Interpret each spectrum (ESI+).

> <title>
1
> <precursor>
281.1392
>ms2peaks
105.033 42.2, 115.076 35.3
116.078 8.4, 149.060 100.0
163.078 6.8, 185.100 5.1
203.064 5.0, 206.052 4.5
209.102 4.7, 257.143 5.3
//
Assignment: Ion formula C15H21O5+; adduct and structure open. This scan alone may not settle the call. RT = 264 s.
Peak formulas, by exact mass: 105.033 C7H5O+; 115.076 C6H11O2+; 149.060 C9H9O2+

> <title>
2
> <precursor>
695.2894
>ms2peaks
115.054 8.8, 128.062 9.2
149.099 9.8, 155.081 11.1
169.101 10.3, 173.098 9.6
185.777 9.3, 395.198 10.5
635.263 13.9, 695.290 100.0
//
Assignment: Ion formula probably C32H48NaO15+. The call may need more than this one scan. RT = 252 s

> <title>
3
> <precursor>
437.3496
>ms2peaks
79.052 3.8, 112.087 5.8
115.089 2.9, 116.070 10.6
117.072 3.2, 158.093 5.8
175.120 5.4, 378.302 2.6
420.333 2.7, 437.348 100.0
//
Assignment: C24H45N4O3+; most likely C24H44N4O3 as [M+H]+. No structure assigned. RT = 279 s

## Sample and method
Sample origin: Homo sapiens
Instrument: maXis
Sample: recent antibiotic use: <1 week; extract: ethanol extraction; clinical group: rotavirus vaccine non-responder; material: stool
Dataset: CMI - UVA Fecal Metabolomics 10.11.2018
Repository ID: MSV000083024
